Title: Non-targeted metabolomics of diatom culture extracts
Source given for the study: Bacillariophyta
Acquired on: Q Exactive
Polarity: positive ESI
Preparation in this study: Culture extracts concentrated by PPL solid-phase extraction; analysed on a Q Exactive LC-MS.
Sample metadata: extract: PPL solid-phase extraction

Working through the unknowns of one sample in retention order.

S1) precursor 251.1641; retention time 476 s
>15%: 81.070 [C6H9+] 93.070 [C7H9+] 95.086 [C7H11+] 105.070 [C8H9+] 107.086 [C8H11+] 109.065 [C7H9O+] 109.101 [C8H13+] 119.086 [C9H11+] 121.101 123.081 131.086 [C10H11+] 133.101 [C10H13+] 145.101 [C11H13+] 147.117 [C11H15+] 149.096 [C10H13O+] 159.117 [C12H15+ (loss of C3H8O3)] 163.112 [C11H15O+ (loss of C4H8O2)] 173.132 [C13H17+ (loss of C2H6O3)] 175.112 [C12H15O+ (loss of C3H8O2)] 187.112 [C13H15O+ (loss of C2H8O2)] 187.148 [C14H19+ (loss of CH2O2 + H2O)] 191.106 [C12H15O2+ (loss of C3H8O)] 191.143 [C13H19O+ (loss of C2H4O2)] 193.122 [C12H17O2+ (loss of C3H6O)] 205.122 [C13H17O2+ (loss of C2H6O)] 205.159 [C14H21O+ (loss of CH2O2)] 215.107 215.143 [C15H19O+ (loss of 2 H2O)] 233.117 233.154 [C15H21O2+ (loss of H2O)] 251.164 [C15H23O3+ precursor]
<15%: 111.044 [C6H7O2+] 135.080 [C9H11O+] 135.117 [C10H15+] 137.096 [C9H13O+] 177.091 [C11H13O2+ (loss of C4H10O)]
ID: Composition C15H23O3+; not identified further.

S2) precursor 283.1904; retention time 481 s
>15%: 81.070 [C6H9+] 93.070 [C7H9+] 95.086 [C7H11+] 97.065 [C6H9O+] 99.045 [C5H7O2+] 107.086 [C8H11+] 109.065 [C7H9O+] 109.102 [C8H13+] 111.081 [C7H11O+] 113.060 [C6H9O2+] 119.086 [C9H11+] 121.101 123.081 123.117 [C9H15+] 125.096 [C8H13O+] 133.101 [C10H13+] 137.096 [C9H13O+] 145.101 [C11H13+] 147.117 [C11H15+] 149.096 [C10H13O+] 159.117 161.132 [C12H17+] 189.127 [C13H17O+ (loss of C3H10O3)] 201.164 [C15H21+ (loss of CH6O4)] 207.138 [C13H19O2+ (loss of C3H8O2)] 219.174 [C15H23O+ (loss of CH2O2 + H2O)] 225.148 [C13H21O3+ (loss of C3H6O)] 229.159 [C16H21O+ (loss of 3 H2O)] 247.169 [C16H23O2+ (loss of 2 H2O)] 265.180 [C16H25O3+ (loss of H2O)]
<15%: 135.117 [C10H15+] 139.075 [C8H11O2+] 165.127 [C11H17O+] 171.116 [C13H15+] 187.148 [C14H19+ (loss of C2H8O4)] 205.159 [C14H21O+ (loss of C2H6O3)]
ID: Composition C16H27O4+; not identified further. A better scan would help confirm this.

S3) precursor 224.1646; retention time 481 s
>15%: 164.107 [C10H14NO+ (loss of C3H8O)] 206.154 [C13H20NO+ (loss of H2O)] 224.164 [C13H22NO2+ precursor]
<15%: 150.027 150.091 [C9H12NO+ (loss of C4H10O)] 152.107 [C9H14NO+ (loss of C4H8O)] 163.099 178.122 [C11H16NO+ (loss of C2H6O)]
ID: Likely formula C13H21NO2 ([M+H]+, ion C13H22NO2+).

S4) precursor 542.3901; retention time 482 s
>15%: 97.065 [C6H9O+] 101.060 [C5H9O2+] 103.076 [C5H11O2+] 115.076 [C6H11O2+] 117.091 [C6H13O2+] 161.117 [C8H17O3+] 219.159 [C11H23O4+]
<15%: 87.045 [C4H7O2+] 99.081 [C6H11O+] 101.097 [C6H13O+] 123.081 173.117 [C9H17O3+] 175.133 [C9H19O3+] 277.202 [C14H29O5+]
ID: Best ion formula, uncertain: C26H56NO10+.

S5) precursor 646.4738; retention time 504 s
>15%: 89.060 [C4H9O2+] 101.060 [C5H9O2+] 103.076 [C5H11O2+] 117.091 [C6H13O2+] 147.102 [C7H15O3+] 161.117 [C8H17O3+] 175.133 [C9H19O3+]
<15%: 87.045 [C4H7O2+] 99.081 [C6H11O+] 115.076 [C6H11O2+] 205.144 [C10H21O4+] 219.159 [C11H23O4+] 233.175 [C12H25O4+]
ID: Likely formula C31H64O12 ([M+NH4]+, ion C31H68NO12+).

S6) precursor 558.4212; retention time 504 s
>15%: 117.091 [C6H13O2+] 175.133 [C9H19O3+]
<15%: 99.081 [C6H11O+] 101.097 [C6H13O+] 115.076 [C6H11O2+] 233.175 [C12H25O4+]
ID: [M+NH4]+ of C27H56O10; best candidate, uncertain: PPG (9), CC(O)COC(C)COC(C)COC(C)COC(C)COC(C)COC(C)COC(C)COC(C)CO. Class: Organooxygen compounds.
Candidates for C27H56O10 [M+NH4]+, with the chance of each: PPG (9), CC(O)COC(C)COC(C)COC(C)COC(C)COC(C)COC(C)COC(C)COC(C)CO 0.67; none of these 0.33

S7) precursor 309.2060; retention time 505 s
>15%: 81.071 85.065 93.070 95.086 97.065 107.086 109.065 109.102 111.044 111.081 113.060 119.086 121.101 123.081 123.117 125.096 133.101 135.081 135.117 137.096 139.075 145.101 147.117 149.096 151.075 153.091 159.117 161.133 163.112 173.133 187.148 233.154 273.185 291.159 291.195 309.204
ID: Mass differences fit H2O to 291.195, 2 H2O to 273.185. Low-mass fragments fit 173.133 C13H17+, 163.112 C11H15O+, 161.133 C12H17+, 159.117 C12H15+, 149.096 C10H13O+, 147.117 C11H15+, 145.101 C11H13+, 137.096 C9H13O+, 135.117 C10H15+, 135.081 C9H11O+, 133.101 C10H13+, 125.096 C8H13O+, 123.117 C9H15+, 119.086 C9H11+, 113.060 C6H9O2+, 111.081 C7H11O+, 111.044 C6H7O2+, 109.102 C8H13+, 109.065 C7H9O+, 107.086 C8H11+, 97.065 C6H9O+, 95.086 C7H11+, 93.070 C7H9+, 85.065 C5H9O+, 81.071 C6H9+. Formula: undetermined. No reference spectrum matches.

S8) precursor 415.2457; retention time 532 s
>15%: 81.071 [C6H9+] 83.086 [C6H11+] 95.086 [C7H11+] 97.065 [C6H9O+] 98.985 [H4O4P+] 101.097 [C6H13O+] 107.086 [C8H11+] 109.065 [C7H9O+] 109.102 [C8H13+] 119.086 [C9H11+] 121.101 123.081 125.000 [C2H6O4P+] 143.010 [C2H8O5P+] 199.073 [C6H16O5P+] 225.089 [C8H18O5P+] 243.099 [C8H20O6P+] 299.162 [C12H28O6P+] 315.157 [C12H28O7P+] 415.251 [C18H40O8P+ precursor]
<15%: 85.065 [C5H9O+] 93.070 [C7H9+] 111.081 [C7H11O+] 113.060 [C6H9O2+] 123.117 [C9H15+] 133.101 [C10H13+] 135.081 [C9H11O+] 135.117 [C10H15+] 137.096 [C9H13O+] 145.101 [C11H13+] 147.117 [C11H15+] 149.096 [C10H13O+] 149.133 [C11H17+] 159.117 [C12H15+] 169.026 [C4H10O5P+] 343.188 [C14H32O7P+ (loss of C4H8O)]
ID: [M+H]+ of C18H39O8P; probably bis(2-butoxyethyl) 2-(3-hydroxybutoxy)ethyl phosphate, CCCCOCCOP(=O)(OCCOCCCC)OCCOCCC(C)O or a near isomer. Class: Organic phosphoric acids and derivatives.

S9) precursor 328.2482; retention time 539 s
>15%: 140.107 [C8H14NO+] 158.118 [C8H16NO2+] 176.128 [C8H18NO3+] 328.248 [C18H34NO4+ precursor]
<15%: 81.071 [C6H9+] 95.086 [C7H11+] 99.081 [C6H11O+] 107.086 [C8H11+] 109.102 [C8H13+] 123.081 137.096 [C9H13O+] 141.091 [C8H13O2+] 253.180 [C15H25O3+ (loss of C3H9NO)] 275.201 [C18H27O2+ (loss of 2 H2O + NH3)] 293.211 [C18H29O3+ (loss of H2O + NH3)] 310.238 [C18H32NO3+ (loss of H2O)] 311.222 [C18H31O4+ (loss of NH3)]
ID: [M+H]+ of C18H33NO4; probably CC(C)CC1NC(=O)CCCCCCCC(C)OC(=O)CC1O or a near isomer.
Candidates for C18H33NO4 [M+H]+, with the chance of each: CC(C)CC1NC(=O)CCCCCCCC(C)OC(=O)CC1O 0.31; none of these 0.69

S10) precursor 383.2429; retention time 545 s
>15%: 95.086 [C7H11+] 101.060 [C5H9O2+] 109.065 [C7H9O+] 109.102 [C8H13+] 115.058 121.101 123.081 139.112 [C9H15O+] 141.091 [C8H13O2+] 169.086 [C9H13O3+] 227.127 [C12H19O4+] 267.159 [C15H23O4+]
<15%: 81.070 [C6H9+] 93.070 [C7H9+] 97.065 [C6H9O+] 105.070 [C8H9+] 107.086 [C8H11+] 111.081 [C7H11O+] 113.060 [C6H9O2+] 119.086 [C9H11+] 123.117 [C9H15+] 125.096 [C8H13O+] 133.101 [C10H13+] 135.080 [C9H11O+] 135.117 [C10H15+] 137.096 [C9H13O+] 139.075 [C8H11O2+] 145.101 [C11H13+] 147.117 [C11H15+] 159.117 [C12H15+] 161.132 [C12H17+] 163.112 [C11H15O+] 173.132 [C13H17+] 175.148 [C13H19+] 185.132 [C14H17+] 203.143 [C14H19O+]
ID: Likely formula C21H34O6 ([M+H]+, ion C21H35O6+).

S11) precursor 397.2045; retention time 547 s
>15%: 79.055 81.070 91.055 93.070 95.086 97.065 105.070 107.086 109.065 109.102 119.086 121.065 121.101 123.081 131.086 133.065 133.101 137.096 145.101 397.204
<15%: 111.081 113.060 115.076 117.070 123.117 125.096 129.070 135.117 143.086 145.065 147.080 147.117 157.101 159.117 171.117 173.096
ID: Ranked ion formulas (unconfirmed): C21H33O5S+ (100% of fragment height). If right, neutral C21H32O5S, [M+H]+. If C21H33O5S+: main product ions: 173.096 C12H13O+, 171.117 C13H15+, 159.117 C12H15+, 157.101 C12H13+, 147.117 C11H15+, 147.080 C10H11O+, 145.101 C11H13+, 145.065 C10H9O+, 143.086 C11H11+, 137.096 C9H13O+, 135.117 C10H15+, 133.101 C10H13+, 133.065 C9H9O+, 131.086 C10H11+, 129.070 C10H9+, 125.096 C8H13O+, 123.117 C9H15+, 121.065 C8H9O+, 119.086 C9H11+, 117.070 C9H9+, 115.076 C6H11O2+, 113.060 C6H9O2+, 111.081 C7H11O+, 109.102 C8H13+, 109.065 C7H9O+, 107.086 C8H11+, 105.070 C8H9+, 97.065 C6H9O+, 95.086 C7H11+, 93.070 C7H9+, 91.055 C7H7+, 81.070 C6H9+, 79.055 C6H7+. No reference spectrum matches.

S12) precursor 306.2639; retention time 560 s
>15%: 95.086 [C7H11+] 99.081 [C6H11O+] 109.101 [C8H13+] 145.122 [C8H17O2+] 183.174 289.237 [C16H33O4+ (loss of NH3)]
<15%: 81.070 [C6H9+] 83.086 [C6H11+] 165.164 [C12H21+] 271.227 [C16H31O3+ (loss of H2O + NH3)]
ID: Likely formula C16H32O4 ([M+NH4]+, ion C16H36NO4+).

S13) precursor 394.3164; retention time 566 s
>15%: 89.060 [C4H9O2+] 95.086 [C7H11+] 99.081 [C6H11O+] 109.102 [C8H13+] 133.086 [C6H13O3+] 183.175 [C12H23O+] 195.123 [C8H19O5+] 377.258
<15%: 81.071 [C6H9+] 83.086 [C6H11+] 123.081 165.164 [C12H21+] 177.112 [C8H17O4+] 227.201 303.190 376.257
ID: Likely formula C20H40O6 ([M+NH4]+, ion C20H44NO6+). A better scan would help confirm this.

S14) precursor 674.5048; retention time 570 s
>15%: 117.091 [C6H13O2+] 175.133 [C9H19O3+]
<15%: 99.081 [C6H11O+] 115.076 [C6H11O2+] 233.175 [C12H25O4+]
ID: Likely PPG (11), CC(O)COC(C)COC(C)COC(C)COC(C)COC(C)COC(C)COC(C)COC(C)COC(C)COC(C)CO (C33H68O12, [M+NH4]+). Class: Organooxygen compounds.
Candidates for C33H68O12 [M+NH4]+, with the chance of each: PPG (11), CC(O)COC(C)COC(C)COC(C)COC(C)COC(C)COC(C)COC(C)COC(C)COC(C)COC(C)CO 0.71; none of these 0.29

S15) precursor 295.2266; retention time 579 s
>15%: 81.070 [C6H9+] 83.086 [C6H11+] 85.029 [C4H5O2+] 95.086 [C7H11+] 97.065 [C6H9O+] 97.102 [C7H13+] 101.024 [C4H5O3+] 107.086 [C8H11+] 109.101 [C8H13+] 111.081 [C7H11O+] 119.086 [C9H11+] 121.101 123.081 123.117 [C9H15+] 125.096 [C8H13O+] 133.101 [C10H13+] 135.117 [C10H15+] 139.112 [C9H15O+] 149.132 [C11H17+] 163.148 [C12H19+] 175.112 181.158 [C12H21O+] 193.122 [C12H17O2+] 221.117 239.127 260.209 277.216 [C18H29O2+ (loss of H2O)] 278.219 295.226 [C18H31O3+ precursor]
<15%: 93.070 [C7H9+] 137.096 [C9H13O+] 161.096 [C11H13O+] 165.054 179.107 [C11H15O2+] 203.107 277.180
ID: Composition C18H31O3+; not identified further. A better scan would help confirm this.
